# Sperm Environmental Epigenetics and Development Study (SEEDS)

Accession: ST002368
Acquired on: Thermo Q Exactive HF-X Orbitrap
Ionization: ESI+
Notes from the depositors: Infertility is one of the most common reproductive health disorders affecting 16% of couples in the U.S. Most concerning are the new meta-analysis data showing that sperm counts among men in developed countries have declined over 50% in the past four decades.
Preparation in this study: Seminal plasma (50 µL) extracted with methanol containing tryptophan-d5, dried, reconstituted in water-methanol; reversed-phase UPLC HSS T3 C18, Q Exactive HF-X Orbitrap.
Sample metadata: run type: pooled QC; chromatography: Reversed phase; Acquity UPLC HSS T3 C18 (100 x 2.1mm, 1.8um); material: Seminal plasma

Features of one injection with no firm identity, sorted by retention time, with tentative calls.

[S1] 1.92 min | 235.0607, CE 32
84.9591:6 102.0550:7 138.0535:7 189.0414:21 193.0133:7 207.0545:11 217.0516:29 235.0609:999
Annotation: Reads as iron adduct ion (FeC6H17N3O3+). This scan alone may not settle the call.

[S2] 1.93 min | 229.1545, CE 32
58.0652:9[C3H8N+] 60.0811:17[C3H10N+] 70.0651:42[C4H8N+] 74.0599:10[C3H8NO+] 84.0436:6[C4H6NO+] 86.0959:8[C5H12N+] 110.0711:12 114.0550:10[C5H8NO2+] 124.0760:14[C7H10NO+] 134.9044:6 142.0863:132[C7H12NO2+ loss of C4H9NO] 166.0611:5 170.0817:11[C8H12NO3+ loss of C3H9N] 210.9888:13 229.1548:999[precursor]
Annotation: [M]+ of C11H21N2O3; best candidate, uncertain: Tmap, CC(C(=O)N1CCCC1C(=O)[O-])[N+](C)(C)C.
Possible structures for C11H20N2O3 [M]+ (probability): Tmap, CC(C(=O)N1CCCC1C(=O)[O-])[N+](C)(C)C: 69%; something else: 31%

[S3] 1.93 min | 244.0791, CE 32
61.0164:7 61.0221:6 70.0654:12[C4H8N+] 83.0600:8 84.0436:9[C4H6NO+] 85.0281:23[C4H5O2+] 86.0962:7[C5H12N+] 104.1067:7[C5H14NO+] 124.0363:10[C4H7NNaO2+] 129.0658:39 129.9982:16 143.0324:9[C4H8NaO4+] 176.0657:9 181.0595:11 221.0691:12 226.0684:136[C8H13NNaO5+ loss of H2O] 227.0667:28 244.0793:999[precursor]
Annotation: [M+Na]+ of C8H15NO6; a weak lead is N-acetylglucosamine, CC(=O)NC1C(O)OC(CO)C(O)C1O or something close to it.
Possible structures for C8H15NO6 [M+Na]+ (probability): N-acetylglucosamine, CC(=O)NC1C(O)OC(CO)C(O)C1O: 32%; N-Acetyl-D-Mannosamine, CC(=O)NC(C=O)C(O)C(O)C(O)CO: 8%; CN(C=O)C1C(O)OC(CO)C(O)C1O: 4%; something else: 56%

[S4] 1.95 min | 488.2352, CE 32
74.0600:23[C3H8NO+] 84.0444:110[C4H6NO+] 84.0809:280[C5H10N+] 101.1074:16[C5H13N2+] 102.0551:250[C4H8NO2+] 129.1024:396[C6H13N2O+] 130.0502:18[C5H8NO3+] 130.0865:238[C6H12NO2+] 140.0709:93[C7H10NO2+] 147.1130:286[C6H15N2O2+] 150.0549:16[C8H8NO2+] 157.0982:18[C7H13N2O2+] 167.0815:45[C8H11N2O2+] 185.0922:36[C8H13N2O3+] 195.0766:45[C9H11N2O3+] 213.0865:22[C9H13N2O4+] 240.1349:62[C11H18N3O3+] 258.1449:95[C11H20N3O4+] 276.1564:38[C11H22N3O5+] 296.1225:17 470.2243:84[C20H32N5O8+ loss of H2O] 488.2357:999[precursor]
Annotation: Ion C20H34N5O9+, likely [M+H]+ of C20H33N5O9; structure open.
Possible structures (probability): CC(O)C(NC(=O)C1CCC(=O)N1)C(=O)NC(CCC(=O)O)C(=O)NC(CCCCN)C(=O)O as [M+H]+ (in silico): 9%; CC(O)C(NC(=O)C(N)CCC(=O)O)C(=O)NC(CCC(=O)O)C(=O)NC(CCCCN)C(=O)O as [M+H-H2O]+ (in silico): 4%; something else: 87%

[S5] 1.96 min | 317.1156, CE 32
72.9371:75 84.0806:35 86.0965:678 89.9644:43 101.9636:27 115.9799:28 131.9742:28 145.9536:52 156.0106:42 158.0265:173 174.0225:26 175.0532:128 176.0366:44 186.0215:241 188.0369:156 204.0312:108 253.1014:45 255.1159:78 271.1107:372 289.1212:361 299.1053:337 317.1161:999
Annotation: Reads as iron adduct ion (FeC12H25N2O4+).

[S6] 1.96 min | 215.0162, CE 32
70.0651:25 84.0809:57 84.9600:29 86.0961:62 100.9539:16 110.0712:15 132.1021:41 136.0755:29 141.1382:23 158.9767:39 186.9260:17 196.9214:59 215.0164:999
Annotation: Reads as inorganic or metal-containing ion. This scan alone may not settle the call.

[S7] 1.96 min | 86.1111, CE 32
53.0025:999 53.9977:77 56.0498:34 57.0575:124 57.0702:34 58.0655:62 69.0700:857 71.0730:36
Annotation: Formula: undetermined. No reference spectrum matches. The spectrum may be mixed.

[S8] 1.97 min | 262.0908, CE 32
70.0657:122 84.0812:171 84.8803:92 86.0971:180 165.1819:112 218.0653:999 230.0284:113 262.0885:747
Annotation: Fragments with one fitting formula: 84.0812 C5H10N+, 70.0657 C4H8N+. Formula: undetermined. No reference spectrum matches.

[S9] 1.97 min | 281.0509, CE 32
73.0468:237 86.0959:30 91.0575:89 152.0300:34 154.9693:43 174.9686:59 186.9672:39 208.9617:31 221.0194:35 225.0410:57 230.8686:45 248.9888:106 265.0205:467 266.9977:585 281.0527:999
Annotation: Reads as siloxane background ion.

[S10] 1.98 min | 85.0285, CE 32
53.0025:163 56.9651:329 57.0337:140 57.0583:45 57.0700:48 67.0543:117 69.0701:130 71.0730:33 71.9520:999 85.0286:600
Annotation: Tentative composition C4H5O2+. Another ion of the same compound would help confirm this. The spectrum may be mixed.

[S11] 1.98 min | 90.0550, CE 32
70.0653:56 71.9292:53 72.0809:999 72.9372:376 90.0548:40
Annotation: Tentative composition C3H8NO2+. This scan alone may not settle the call. Some main peaks are unassigned, so the spectrum may be mixed.

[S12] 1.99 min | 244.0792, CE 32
60.0810:7[C3H10N+] 61.0164:11 61.0222:10 70.0653:11[C4H8N+] 71.0132:6[C3H3O2+] 84.0447:13[C4H6NO+] 84.0814:7[C5H10N+] 85.0287:77[C4H5O2+] 86.0963:10[C5H12N+] 104.1072:7[C5H14NO+] 124.0363:9[C4H7NNaO2+] 143.0307:12[C4H8NaO4+] 176.0652:17 185.0807:24 200.0734:11 216.8905:10 221.0681:30 226.0690:108[C8H13NNaO5+ loss of H2O] 244.0792:999[precursor]
Annotation: [M+Na]+ of C8H15NO6; a weak lead is N-acetylglucosamine, CC(=O)NC1C(O)OC(CO)C(O)C1O or something close to it.
Possible structures for C8H15NO6 [M+Na]+ (probability): N-acetylglucosamine, CC(=O)NC1C(O)OC(CO)C(O)C1O: 24%; N-Acetyl-D-Mannosamine, CC(=O)NC(C=O)C(O)C(O)C(O)CO: 7%; 2-ethanimidoyl-6-(hydroxymethyl)oxane-2,3,4,5-tetrol, CC(=N)C1(O)OC(CO)C(O)C(O)C1O: 4%; CN(C=O)C1C(O)OC(CO)C(O)C1O: 4%; something else: 61%

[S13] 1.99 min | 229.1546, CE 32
56.0499:43[C3H6N+] 58.0655:18[C3H8N+] 60.0809:17[C3H10N+] 70.0654:41[C4H8N+] 74.0600:82[C3H8NO+] 84.0446:55[C4H6NO+] 86.0967:17[C5H12N+] 106.0495:10[C3H8NO3+] 110.0718:102 114.0563:10 124.0758:14[C7H10NO+] 134.9040:10 142.0865:124[C7H12NO2+ loss of C4H9NO] 166.0609:32 170.0817:10[C8H12NO3+ loss of C3H9N] 184.9132:13 187.1450:9[C9H19N2O2+ loss of C2H2O] 192.9812:11 210.9882:21 223.1556:10 225.0984:30 229.1549:999[precursor]
Annotation: Tentative composition C11H21N2O3+. This scan alone may not settle the call.

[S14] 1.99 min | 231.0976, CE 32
56.0498:42[C3H6N+] 74.0601:216[C3H8NO+] 82.0654:37 84.0445:567[C4H6NO+] 86.0965:66[C5H12N+] 102.0550:202[C4H8NO2+] 110.0601:102[C6H8NO+] 111.0638:45 120.0657:999[C4H10NO3+] 128.0708:33 130.0503:91[C5H8NO3+] 140.0707:182[C7H10NO2+ loss of C2H5NO3] 157.0883:82 167.0824:40[C8H11N2O2+ loss of CH2O2 + H2O] 169.0616:36 175.1186:48 185.0922:108[C8H13N2O3+ loss of CH2O2] 213.0867:224[C9H13N2O4+ loss of H2O] 231.0939:216
Annotation: [M+H-H2O]+ of C9H16N2O6; a weak lead is Glu-Thr, CC(O)C(NC(=O)C(N)CCC(=O)O)C(=O)O or something close to it.
Possible structures (probability): CC(O)C(NC(=O)C1CCC(=O)N1)C(=O)O as [M+H]+: 25%; Glu-Thr, CC(O)C(NC(=O)C(N)CCC(=O)O)C(=O)O as [M+H-H2O]+: 20%; gamma-glutamylthreonine, CC(O)C(NC(=O)CCC(N)C(=O)O)C(=O)O as [M+H-H2O]+: 4%; something else: 51%

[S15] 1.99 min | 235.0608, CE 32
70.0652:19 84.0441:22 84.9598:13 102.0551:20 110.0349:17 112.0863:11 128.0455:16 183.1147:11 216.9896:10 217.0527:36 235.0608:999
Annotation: Reads as iron adduct ion (FeC6H17N3O3+). This scan alone may not settle the call.

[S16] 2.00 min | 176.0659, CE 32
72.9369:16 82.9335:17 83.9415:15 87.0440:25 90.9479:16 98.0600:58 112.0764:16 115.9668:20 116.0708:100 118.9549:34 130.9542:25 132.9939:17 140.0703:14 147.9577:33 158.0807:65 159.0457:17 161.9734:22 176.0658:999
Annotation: Reads as inorganic or metal-containing ion. This scan alone may not settle the call.

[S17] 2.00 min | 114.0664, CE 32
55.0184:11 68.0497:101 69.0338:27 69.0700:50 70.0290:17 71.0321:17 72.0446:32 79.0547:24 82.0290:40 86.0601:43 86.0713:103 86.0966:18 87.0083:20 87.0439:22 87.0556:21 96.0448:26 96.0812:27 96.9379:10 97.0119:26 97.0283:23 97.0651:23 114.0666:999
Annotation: Likely Creatinine, CN1CC(=O)NC1=N or a close isomer (C4H7N3O, [M+H]+).

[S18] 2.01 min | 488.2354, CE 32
74.0600:29[C3H8NO+] 84.0446:109[C4H6NO+] 84.0809:288[C5H10N+] 101.1074:20[C5H13N2+] 102.0551:278[C4H8NO2+] 129.1025:403[C6H13N2O+] 130.0505:23[C5H8NO3+] 130.0865:231[C6H12NO2+] 139.0872:17[C7H11N2O+] 140.0708:91[C7H10NO2+] 147.1130:288[C6H15N2O2+] 150.0552:19[C8H8NO2+] 167.0816:40[C8H11N2O2+] 185.0927:39[C8H13N2O3+] 195.0767:44[C9H11N2O3+] 213.0883:18 222.1240:16 240.1342:65[C11H18N3O3+] 258.1444:103[C11H20N3O4+] 276.1570:33 470.2239:94[C20H32N5O8+ loss of H2O] 488.2355:999[precursor]
Annotation: Ion C20H34N5O9+, likely [M+H]+ of C20H33N5O9; structure open.
Possible structures (probability): CC(O)C(NC(=O)C1CCC(=O)N1)C(=O)NC(CCC(=O)O)C(=O)NC(CCCCN)C(=O)O as [M+H]+ (in silico): 9%; CC(O)C(NC(=O)C(N)CCC(=O)O)C(=O)NC(CCC(=O)O)C(=O)NC(CCCCN)C(=O)O as [M+H-H2O]+ (in silico): 4%; something else: 87%

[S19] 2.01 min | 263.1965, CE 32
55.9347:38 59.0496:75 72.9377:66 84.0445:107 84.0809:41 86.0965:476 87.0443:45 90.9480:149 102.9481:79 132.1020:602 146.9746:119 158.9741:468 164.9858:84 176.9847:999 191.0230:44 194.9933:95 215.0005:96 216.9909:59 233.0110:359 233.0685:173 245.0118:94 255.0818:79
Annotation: Ion formula C12H27N2O4+; adduct and structure open. Some main peaks are unassigned, so the spectrum may be mixed. The spectrum may be mixed.

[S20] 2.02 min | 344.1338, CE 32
86.0961:111[C5H12N+] 97.0279:60[C5H5O2+] 104.1070:863[C5H14NO+] 107.0493:186[C7H7O+] 119.0490:130[C8H7O+] 123.0442:254[C7H7O2+] 136.0758:308[C8H10NO+] 144.0648:110[C6H10NO3+] 147.0432:138[C9H7O2+] 148.0758:87[C9H10NO+] 156.0645:64 165.0549:430[C9H9O3+] 182.0815:123[C9H12NO3+] 184.0711:105 208.0971:202[C11H14NO3+] 236.0895:92 248.0909:64 260.0919:218[C14H14NO4+ loss of CH8O4] 262.1074:192[C14H16NO4+ loss of CH6O4] 280.1180:439[C14H18NO5+ loss of CH2O2 + H2O] 308.1138:959[C15H18NO6+ loss of 2 H2O] 326.1228:999[C15H20NO7+ loss of H2O]
Annotation: Likely N-Fructosyl tyrosine, O=C(O)C(Cc1ccc(O)cc1)NCC1(O)OC(CO)C(O)C1O or a close isomer (C15H21NO8, [M+H]+).
Possible structures for C15H21NO8 [M+H]+ (probability): N-(1-deoxy-fructopyranos-1-yl)-tyrosine betaine, O=C(O)C(Cc1ccc(O)cc1)NCC1(O)OCC(O)C(O)C1O: 18%; N-Fructosyl tyrosine, O=C(O)C(Cc1ccc(O)cc1)NCC1(O)OC(CO)C(O)C1O: 17%; O=C(O)C(Cc1ccc(O)cc1)NCC(=O)C(O)C(O)C(O)CO: 3%; something else: 62%

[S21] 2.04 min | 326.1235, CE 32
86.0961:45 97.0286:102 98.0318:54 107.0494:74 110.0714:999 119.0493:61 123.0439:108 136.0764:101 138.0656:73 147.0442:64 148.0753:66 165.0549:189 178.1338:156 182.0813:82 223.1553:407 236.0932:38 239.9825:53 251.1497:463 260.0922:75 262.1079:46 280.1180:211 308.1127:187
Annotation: Tentative composition C15H20NO7+. The spectrum may be mixed.

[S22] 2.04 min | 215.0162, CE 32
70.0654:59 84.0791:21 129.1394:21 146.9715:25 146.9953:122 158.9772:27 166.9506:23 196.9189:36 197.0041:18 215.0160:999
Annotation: Reads as inorganic or metal-containing ion. This scan alone may not settle the call.
